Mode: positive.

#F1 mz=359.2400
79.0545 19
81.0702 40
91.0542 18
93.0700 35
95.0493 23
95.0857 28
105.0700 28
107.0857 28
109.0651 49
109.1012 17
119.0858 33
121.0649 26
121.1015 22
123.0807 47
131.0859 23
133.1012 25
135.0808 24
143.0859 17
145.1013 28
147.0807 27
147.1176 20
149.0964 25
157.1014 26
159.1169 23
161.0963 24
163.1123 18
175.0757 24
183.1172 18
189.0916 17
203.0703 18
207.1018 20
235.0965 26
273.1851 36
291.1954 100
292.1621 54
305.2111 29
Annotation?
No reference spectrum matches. Formula: undetermined. Fragments with one fitting formula: 163.1123 C11H15O+, 159.1169 C12H15+, 157.1014 C12H13+, 149.0964 C10H13O+, 147.1176 C11H15+, 145.1013 C11H13+, 143.0859 C11H11+, 135.0808 C9H11O+, 133.1012 C10H13+, 131.0859 C10H11+, 123.0807 C8H11O+, 121.1015 C9H13+, 121.0649 C8H9O+, 119.0858 C9H11+, 109.1012 C8H13+, 109.0651 C7H9O+, 107.0857 C8H11+, 105.0700 C8H9+, 95.0857 C7H11+, 95.0493 C6H7O+, 93.0700 C7H9+, 91.0542 C7H7+, 81.0702 C6H9+, 79.0545 C6H7+. Often a marker: 91.0542 (benzyl or tropylium); isomers are possible. Retention 8.0 min.

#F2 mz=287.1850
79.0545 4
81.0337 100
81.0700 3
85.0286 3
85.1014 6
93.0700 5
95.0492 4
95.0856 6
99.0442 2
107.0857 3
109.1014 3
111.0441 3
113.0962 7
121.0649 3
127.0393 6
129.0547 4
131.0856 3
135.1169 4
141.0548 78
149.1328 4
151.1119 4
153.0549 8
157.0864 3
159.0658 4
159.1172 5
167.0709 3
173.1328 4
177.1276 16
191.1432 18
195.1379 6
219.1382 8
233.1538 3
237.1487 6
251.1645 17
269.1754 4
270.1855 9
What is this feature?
Ion formula probably C15H27O5+. Another ion of the same compound would help confirm this. Confidence 0.86. Retention 7.8 min.
Peak formulas, by exact mass: 269.1754 C15H25O4+ (H2O lost); 251.1645 C15H23O3+ (2 H2O lost); 237.1487 C14H21O3+ (CH6O2 lost); 219.1382 C14H19O2+ (CH8O3 lost); 195.1379 C12H19O2+ (C3H8O3 lost); 191.1432 C13H19O+ (C2H8O4 lost); 177.1276 C12H17O+; 173.1328 C13H17+; 159.1172 C12H15+; 159.0658 C7H11O4+; 153.0549 C8H9O3+; 151.1119 C10H15O+; 149.1328 C11H17+; 141.0548 C7H9O3+; 135.1169 C10H15+; 129.0547 C6H9O3+; 127.0393 C6H7O3+; 113.0962 C7H13O+; 95.0856 C7H11+; 93.0700 C7H9+; 85.1014 C6H13+; 81.0337 C5H5O+

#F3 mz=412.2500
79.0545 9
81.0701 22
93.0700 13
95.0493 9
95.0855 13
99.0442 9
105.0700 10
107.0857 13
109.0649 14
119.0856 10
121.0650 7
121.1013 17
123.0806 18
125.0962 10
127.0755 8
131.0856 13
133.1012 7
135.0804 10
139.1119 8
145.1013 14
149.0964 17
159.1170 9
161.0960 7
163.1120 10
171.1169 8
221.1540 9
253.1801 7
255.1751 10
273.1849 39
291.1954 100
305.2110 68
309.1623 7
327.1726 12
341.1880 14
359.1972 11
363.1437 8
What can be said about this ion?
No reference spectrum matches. Tentative formulas, best first: C25H34NO4+, score 0.18. Fragments with one fitting formula: 171.1169 C13H15+, 163.1120 C11H15O+, 159.1170 C12H15+, 149.0964 C10H13O+, 145.1013 C11H13+, 139.1119 C9H15O+, 135.0804 C9H11O+, 133.1012 C10H13+, 131.0856 C10H11+, 127.0755 C7H11O2+, 125.0962 C8H13O+, 123.0806 C8H11O+, 121.1013 C9H13+, 121.0650 C8H9O+, 119.0856 C9H11+, 109.0649 C7H9O+, 107.0857 C8H11+, 105.0700 C8H9+, 99.0442 C5H7O2+, 95.0855 C7H11+, 95.0493 C6H7O+, 93.0700 C7H9+, 81.0701 C6H9+, 79.0545 C6H7+. Retention 8.1 min.

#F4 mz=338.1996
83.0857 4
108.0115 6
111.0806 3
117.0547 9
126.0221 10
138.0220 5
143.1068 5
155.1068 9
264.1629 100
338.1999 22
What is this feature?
Ion formula probably C15H32NO5S+. Another ion of the same compound would help confirm this. Confidence 0.78. Retention 8.0 min.
Peak formulas, by exact mass: 338.1999 C15H32NO5S+ (precursor); 264.1629 C12H26NO3S+ (C3H6O2 lost); 155.1068 C9H15O2+; 143.1068 C8H15O2+; 138.0220 C3H8NO3S+; 126.0221 C2H8NO3S+; 117.0547 C5H9O3+; 108.0115 C2H6NO2S+; 83.0857 C6H11+

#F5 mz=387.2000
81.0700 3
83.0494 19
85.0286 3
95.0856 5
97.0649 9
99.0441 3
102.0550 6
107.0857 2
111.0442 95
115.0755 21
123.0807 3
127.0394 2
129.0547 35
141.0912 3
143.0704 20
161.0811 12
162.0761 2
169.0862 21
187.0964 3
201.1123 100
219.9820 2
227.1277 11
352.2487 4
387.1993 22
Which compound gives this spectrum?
Ion formula probably C19H31O8+. Confidence 0.85. Retention 8.1 min.
Peak formulas, by exact mass: 387.1993 C19H31O8+ (precursor); 227.1277 C12H19O4+; 201.1123 C10H17O4+; 169.0862 C9H13O3+; 161.0811 C7H13O4+; 143.0704 C7H11O3+; 129.0547 C6H9O3+; 115.0755 C6H11O2+; 111.0442 C6H7O2+; 97.0649 C6H9O+; 95.0856 C7H11+; 83.0494 C5H7O+

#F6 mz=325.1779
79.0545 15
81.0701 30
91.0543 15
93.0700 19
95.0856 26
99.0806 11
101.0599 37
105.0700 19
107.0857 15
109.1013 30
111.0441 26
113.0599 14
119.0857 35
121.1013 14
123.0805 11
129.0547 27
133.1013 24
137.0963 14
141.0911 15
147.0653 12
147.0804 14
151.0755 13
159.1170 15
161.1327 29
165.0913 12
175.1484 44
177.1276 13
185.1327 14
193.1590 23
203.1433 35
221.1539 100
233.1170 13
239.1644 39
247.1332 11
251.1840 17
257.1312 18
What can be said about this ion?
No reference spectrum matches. Tentative formulas, best first: C14H30O6P+, score 0.37; C19H26NaO3+, score 0.13. Fragments with one fitting formula: 161.1327 C12H17+, 159.1170 C12H15+, 147.0653 C6H11O4+, 141.0911 C8H13O2+, 137.0963 C9H13O+, 133.1013 C10H13+, 129.0547 C6H9O3+, 123.0805 C8H11O+, 121.1013 C9H13+, 119.0857 C9H11+, 113.0599 C6H9O2+, 111.0441 C6H7O2+, 109.1013 C8H13+, 107.0857 C8H11+, 105.0700 C8H9+, 101.0599 C5H9O2+, 99.0806 C6H11O+, 95.0856 C7H11+, 93.0700 C7H9+, 91.0543 C7H7+, 81.0701 C6H9+, 79.0545 C6H7+. Often a marker: 91.0543 (benzyl or tropylium); isomers are possible. Retention 8.0 min.

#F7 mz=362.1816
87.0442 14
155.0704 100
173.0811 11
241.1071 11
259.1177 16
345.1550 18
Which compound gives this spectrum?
Tentatively CC1CC(=O)OC(C)CC(=O)OC(C)CC(=O)OC(C)CC(=O)O1 (C16H24O8, [M+NH4]+). Confidence 0.60. Retention 8.1 min.
Peak formulas, by exact mass: 345.1550 C16H25O8+ (NH3 lost); 259.1177 C12H19O6+; 241.1071 C12H17O5+; 173.0811 C8H13O4+; 155.0704 C8H11O3+; 87.0442 C4H7O2+
Structure candidates for C16H24O8 [M+NH4]+, most likely first: 60% CC1CC(=O)OC(C)CC(=O)OC(C)CC(=O)OC(C)CC(=O)O1; 40% none of these

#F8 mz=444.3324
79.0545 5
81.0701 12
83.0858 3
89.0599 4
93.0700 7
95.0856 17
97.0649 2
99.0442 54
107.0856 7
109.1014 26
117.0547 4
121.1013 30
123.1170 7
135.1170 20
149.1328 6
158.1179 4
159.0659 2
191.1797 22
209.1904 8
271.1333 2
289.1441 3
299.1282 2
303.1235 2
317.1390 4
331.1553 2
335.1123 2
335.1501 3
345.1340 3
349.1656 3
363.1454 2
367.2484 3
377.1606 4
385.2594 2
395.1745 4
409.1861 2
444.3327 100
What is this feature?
Ion formula probably C24H46NO6+. Another ion of the same compound would help confirm this. Confidence 0.60. Retention 7.9 min.
Peak formulas, by exact mass: 444.3327 C24H46NO6+ (precursor); 385.2594 C21H37O6+ (C3H9N lost); 367.2484 C21H35O5+ (C3H11NO lost); 209.1904 C14H25O+; 191.1797 C14H23+; 159.0659 C7H11O4+; 158.1179 C8H16NO2+; 149.1328 C11H17+; 135.1170 C10H15+; 123.1170 C9H15+; 121.1013 C9H13+; 117.0547 C5H9O3+; 109.1014 C8H13+; 107.0856 C8H11+; 99.0442 C5H7O2+; 97.0649 C6H9O+; 95.0856 C7H11+; 93.0700 C7H9+; 83.0858 C6H11+; 81.0701 C6H9+; 79.0545 C6H7+

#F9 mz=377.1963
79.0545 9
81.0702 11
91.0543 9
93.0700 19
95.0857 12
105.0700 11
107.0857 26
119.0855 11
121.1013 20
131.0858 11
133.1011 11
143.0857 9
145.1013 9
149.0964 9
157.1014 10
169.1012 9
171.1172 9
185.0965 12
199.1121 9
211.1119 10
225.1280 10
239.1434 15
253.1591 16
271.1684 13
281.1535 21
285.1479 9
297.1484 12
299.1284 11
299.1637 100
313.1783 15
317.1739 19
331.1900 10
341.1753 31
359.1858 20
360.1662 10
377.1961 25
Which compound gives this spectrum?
C21H29O6+; most likely C21H28O6 as [M+H]+. No structure assigned. Confidence 0.85. Retention 7.9 min.
Peak formulas, by exact mass: 377.1961 C21H29O6+ (precursor); 359.1858 C21H27O5+ (H2O lost); 341.1753 C21H25O4+ (2 H2O lost); 331.1900 C20H27O4+ (CH2O2 lost); 317.1739 C19H25O4+ (C2H4O2 lost); 299.1637 C19H23O3+ (C2H6O3 lost); 299.1284 C18H19O4+ (C3H10O2 lost); 297.1484 C19H21O3+ (C2H8O3 lost); 285.1479 C18H21O3+ (C3H8O3 lost); 281.1535 C19H21O2+ (C2H8O4 lost); 253.1591 C18H21O+; 239.1434 C17H19O+; 225.1280 C16H17O+; 211.1119 C15H15O+; 199.1121 C14H15O+; 185.0965 C13H13O+; 171.1172 C13H15+; 169.1012 C13H13+; 157.1014 C12H13+; 149.0964 C10H13O+; 145.1013 C11H13+; 143.0857 C11H11+; 133.1011 C10H13+; 131.0858 C10H11+; 121.1013 C9H13+; 119.0855 C9H11+; 107.0857 C8H11+; 105.0700 C8H9+; 95.0857 C7H11+; 93.0700 C7H9+; 91.0543 C7H7+; 81.0702 C6H9+; 79.0545 C6H7+

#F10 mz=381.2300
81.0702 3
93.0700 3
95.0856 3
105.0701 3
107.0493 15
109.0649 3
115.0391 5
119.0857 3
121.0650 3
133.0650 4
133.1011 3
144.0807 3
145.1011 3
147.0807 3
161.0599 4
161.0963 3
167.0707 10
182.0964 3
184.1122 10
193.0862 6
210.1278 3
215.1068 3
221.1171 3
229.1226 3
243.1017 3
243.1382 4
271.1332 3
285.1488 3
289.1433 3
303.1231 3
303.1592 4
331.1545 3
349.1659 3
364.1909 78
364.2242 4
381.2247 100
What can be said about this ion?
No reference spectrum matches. Formula: undetermined. Fragments with one fitting formula: 167.0707 C9H11O3+, 115.0391 C5H7O3+, 107.0493 C7H7O+. Retention 8.0 min.

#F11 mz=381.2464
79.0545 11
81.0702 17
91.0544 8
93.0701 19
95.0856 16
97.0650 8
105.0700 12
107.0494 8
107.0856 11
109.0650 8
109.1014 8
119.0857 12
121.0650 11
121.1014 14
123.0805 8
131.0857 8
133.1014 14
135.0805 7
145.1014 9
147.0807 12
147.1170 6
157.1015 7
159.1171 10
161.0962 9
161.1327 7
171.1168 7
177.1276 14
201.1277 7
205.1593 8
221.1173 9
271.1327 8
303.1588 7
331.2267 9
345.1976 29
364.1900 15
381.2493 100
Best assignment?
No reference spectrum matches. Formula: undetermined. Fragments with one fitting formula: 171.1168 C13H15+, 161.1327 C12H17+, 159.1171 C12H15+, 157.1015 C12H13+, 147.1170 C11H15+, 145.1014 C11H13+, 135.0805 C9H11O+, 133.1014 C10H13+, 131.0857 C10H11+, 123.0805 C8H11O+, 121.1014 C9H13+, 121.0650 C8H9O+, 119.0857 C9H11+, 109.1014 C8H13+, 109.0650 C7H9O+, 107.0856 C8H11+, 107.0494 C7H7O+, 105.0700 C8H9+, 97.0650 C6H9O+, 95.0856 C7H11+, 93.0701 C7H9+, 91.0544 C7H7+, 81.0702 C6H9+, 79.0545 C6H7+. Often a marker: 91.0544 (benzyl or tropylium); isomers are possible. Retention 8.1 min.

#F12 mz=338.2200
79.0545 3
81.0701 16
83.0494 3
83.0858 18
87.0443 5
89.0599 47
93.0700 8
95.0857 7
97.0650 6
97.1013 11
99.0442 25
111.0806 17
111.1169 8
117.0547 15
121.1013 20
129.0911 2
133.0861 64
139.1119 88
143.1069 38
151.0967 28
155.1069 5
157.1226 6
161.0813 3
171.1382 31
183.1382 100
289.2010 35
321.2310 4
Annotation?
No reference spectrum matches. Formula: undetermined. Fragments with one fitting formula: 171.1382 C10H19O2+, 157.1226 C9H17O2+, 143.1069 C8H15O2+, 139.1119 C9H15O+, 133.0861 C6H13O3+, 121.1013 C9H13+, 117.0547 C5H9O3+, 111.1169 C8H15+, 111.0806 C7H11O+, 99.0442 C5H7O2+, 97.1013 C7H13+, 97.0650 C6H9O+, 95.0857 C7H11+, 93.0700 C7H9+, 89.0599 C4H9O2+, 83.0858 C6H11+, 81.0701 C6H9+. Often a marker: 133.0861 (polyethylene glycol unit), 89.0599 (polyethylene glycol unit); isomers are possible. Retention 8.2 min.

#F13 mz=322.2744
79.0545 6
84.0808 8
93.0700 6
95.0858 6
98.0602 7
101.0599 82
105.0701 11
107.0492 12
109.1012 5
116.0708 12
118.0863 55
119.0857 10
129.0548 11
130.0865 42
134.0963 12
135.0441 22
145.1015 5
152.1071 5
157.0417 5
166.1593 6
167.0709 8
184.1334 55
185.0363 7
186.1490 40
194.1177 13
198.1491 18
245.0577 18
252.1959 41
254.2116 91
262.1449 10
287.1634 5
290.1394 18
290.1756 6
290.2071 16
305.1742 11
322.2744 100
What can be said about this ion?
C20H36NO2+; most likely C20H35NO2 as [M+H]+. No structure assigned. Confidence 0.86. Retention 8.0 min.
Peak formulas, by exact mass: 322.2744 C20H36NO2+ (precursor); 254.2116 C15H28NO2+ (C5H8 lost); 252.1959 C15H26NO2+ (C5H10 lost); 198.1491 C11H20NO2+; 194.1177 C11H16NO2+; 186.1490 C10H20NO2+; 184.1334 C10H18NO2+; 166.1593 C11H20N+; 152.1071 C9H14NO+; 145.1015 C11H13+; 135.0441 C8H7O2+; 134.0963 C9H12N+; 130.0865 C6H12NO2+; 119.0857 C9H11+; 118.0863 C5H12NO2+; 116.0708 C5H10NO2+; 109.1012 C8H13+; 107.0492 C7H7O+; 105.0701 C8H9+; 101.0599 C5H9O2+; 98.0602 C5H8NO+; 95.0858 C7H11+; 93.0700 C7H9+; 84.0808 C5H10N+; 79.0545 C6H7+

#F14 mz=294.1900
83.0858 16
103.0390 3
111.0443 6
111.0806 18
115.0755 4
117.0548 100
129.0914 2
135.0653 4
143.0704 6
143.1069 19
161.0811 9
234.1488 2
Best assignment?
C13H28NO6+; most likely C13H24O6 as [M+NH4]+. No structure assigned. Confidence 0.85. Retention 8.0 min.
Peak formulas, by exact mass: 161.0811 C7H13O4+; 143.1069 C8H15O2+; 143.0704 C7H11O3+; 135.0653 C5H11O4+; 117.0548 C5H9O3+; 111.0806 C7H11O+; 111.0443 C6H7O2+; 83.0858 C6H11+

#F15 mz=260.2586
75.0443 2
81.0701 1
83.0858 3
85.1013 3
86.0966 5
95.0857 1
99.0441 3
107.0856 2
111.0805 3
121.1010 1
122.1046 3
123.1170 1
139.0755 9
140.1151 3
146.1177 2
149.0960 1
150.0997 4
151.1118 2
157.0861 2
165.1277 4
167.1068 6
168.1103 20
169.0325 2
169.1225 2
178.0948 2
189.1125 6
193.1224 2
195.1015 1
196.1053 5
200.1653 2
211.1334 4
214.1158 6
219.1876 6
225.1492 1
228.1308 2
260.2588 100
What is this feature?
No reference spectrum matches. Formula: undetermined. Fragments with one fitting formula: 146.1177 C7H16NO2+, 86.0966 C5H12N+, 85.1013 C6H13+, 75.0443 C3H7O2+. Often a marker: 86.0966 (leucine or isoleucine immonium); isomers are possible. Retention 8.2 min.

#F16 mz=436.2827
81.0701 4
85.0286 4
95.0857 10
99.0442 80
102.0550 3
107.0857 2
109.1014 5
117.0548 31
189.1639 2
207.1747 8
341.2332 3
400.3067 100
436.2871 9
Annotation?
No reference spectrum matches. Tentative formulas, best first: C22H43ClNO5+, score 0.08. Losses from the precursor: HCl to 400.3067. Fragments with one fitting formula: 117.0548 C5H9O3+, 109.1014 C8H13+, 99.0442 C5H7O2+, 95.0857 C7H11+. Retention 7.8 min.

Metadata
Source given for the study: environmental samples
Mass spectrometer: Q Exactive
Preparation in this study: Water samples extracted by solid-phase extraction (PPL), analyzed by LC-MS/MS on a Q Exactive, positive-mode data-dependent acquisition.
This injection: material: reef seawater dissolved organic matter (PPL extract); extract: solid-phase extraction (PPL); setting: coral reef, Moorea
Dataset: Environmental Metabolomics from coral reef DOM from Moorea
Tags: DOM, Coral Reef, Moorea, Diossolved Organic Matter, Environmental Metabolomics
